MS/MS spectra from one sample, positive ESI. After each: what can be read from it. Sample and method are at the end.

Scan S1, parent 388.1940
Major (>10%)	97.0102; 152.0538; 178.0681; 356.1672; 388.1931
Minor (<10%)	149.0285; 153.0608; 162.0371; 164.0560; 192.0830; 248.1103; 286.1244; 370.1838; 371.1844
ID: Ion formula probably C22H30NO3S+. (p = 0.59). It comes off at 368 s.
Annotated peaks: m/z 388.1931 precursor; m/z 370.1838 C22H28NO2S+ (loss of H2O); m/z 356.1672 C21H26NO2S+ (loss of CH4O); m/z 286.1244 C17H20NOS+; m/z 248.1103 C14H18NOS+; m/z 192.0830 C11H14NS+; m/z 162.0371 C9H8NS+; m/z 149.0285 C8H7NS+•; m/z 97.0102 C5H5S+

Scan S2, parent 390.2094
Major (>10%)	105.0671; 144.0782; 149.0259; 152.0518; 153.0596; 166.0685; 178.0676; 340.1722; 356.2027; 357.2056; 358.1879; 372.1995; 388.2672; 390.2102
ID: Neutral losses: H2O to 372.1995. It comes off at 386 s.

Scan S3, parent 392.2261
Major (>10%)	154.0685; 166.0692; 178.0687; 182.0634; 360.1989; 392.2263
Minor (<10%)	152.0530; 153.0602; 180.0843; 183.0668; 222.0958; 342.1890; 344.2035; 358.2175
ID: Ion formula probably C22H34NO3S+. (p = 0.52). It comes off at 370 s.
Annotated peaks: m/z 392.2263 precursor; m/z 360.1989 C21H30NO2S+ (loss of CH4O); m/z 344.2035 C21H30NOS+ (loss of CH4O2); m/z 342.1890 C21H28NOS+ (loss of CH6O2); m/z 222.0958 C12H16NOS+; m/z 182.0634 C9H12NOS+; m/z 180.0843 C10H14NS+; m/z 154.0685 C8H12NS+

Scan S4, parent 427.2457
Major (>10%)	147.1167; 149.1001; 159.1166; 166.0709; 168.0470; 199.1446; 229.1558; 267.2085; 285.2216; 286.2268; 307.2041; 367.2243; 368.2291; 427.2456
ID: Ion formula probably C24H36NaO5+. (p = 0.84). It comes off at 424 s.
Annotated peaks: m/z 427.2456 precursor; m/z 367.2243 C22H32NaO3+ (loss of C2H4O2); m/z 285.2216 C20H29O+; m/z 229.1558 C14H22NaO+; m/z 159.1166 C12H15+; m/z 147.1167 C11H15+

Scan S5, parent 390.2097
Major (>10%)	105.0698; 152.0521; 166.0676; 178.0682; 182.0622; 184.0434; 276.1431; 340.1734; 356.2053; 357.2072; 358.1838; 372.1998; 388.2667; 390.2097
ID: Neutral losses: H2O to 372.1998, CH4O to 358.1838. Formula candidates: C22H32NO3S+ (90% of fragment height). The first would be C22H31NO3S as [M+H]+. If C22H32NO3S+: fragments: 372.1998 C22H30NO2S+, 358.1838 C21H28NO2S+, 340.1734 C21H26NOS+, 276.1431 C16H22NOS+, 184.0434 C8H10NO2S+, 182.0622 C9H12NOS+, 105.0698 C8H9+. It comes off at 387 s.

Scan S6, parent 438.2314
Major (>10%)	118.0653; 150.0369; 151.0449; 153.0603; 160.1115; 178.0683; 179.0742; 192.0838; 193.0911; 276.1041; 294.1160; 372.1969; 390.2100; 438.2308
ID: Formula candidates: C23H36NO5S+ (96% of fragment height). The first would be C23H35NO5S as [M+H]+. If C23H36NO5S+: assigned ions: 390.2100 C22H32NO3S+, 294.1160 C15H20NO3S+, 276.1041 C15H18NO2S+, 192.0838 C11H14NS+, 160.1115 C11H14N+, 150.0369 C8H8NS+, 118.0653 C8H8N+. It comes off at 375 s.

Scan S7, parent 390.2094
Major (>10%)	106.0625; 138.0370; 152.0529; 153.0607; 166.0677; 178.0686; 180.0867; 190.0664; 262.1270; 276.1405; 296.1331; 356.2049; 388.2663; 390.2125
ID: Formula candidates: C22H32NO3S+ (78% of fragment height). It comes off at 395 s.

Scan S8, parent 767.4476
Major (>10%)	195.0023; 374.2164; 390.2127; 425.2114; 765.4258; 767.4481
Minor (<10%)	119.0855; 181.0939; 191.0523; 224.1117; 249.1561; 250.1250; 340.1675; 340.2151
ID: Ion formula probably C39H69NaO11P+. (p = 0.53). It comes off at 429 s.
Annotated peaks: m/z 767.4481 precursor; m/z 425.2114 C22H34O6P+; m/z 340.1675 C21H24O4+•; m/z 195.0023 C3H9NaO6P+; m/z 191.0523 C5H12NaO6+; m/z 119.0855 C9H11+

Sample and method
Source: Cyanobacteria
Acquired on: maXis
Study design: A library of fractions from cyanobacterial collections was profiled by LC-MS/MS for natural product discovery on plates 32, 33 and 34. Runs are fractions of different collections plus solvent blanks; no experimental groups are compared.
Title: Cyanobacteria Plate 32 33 34
MassIVE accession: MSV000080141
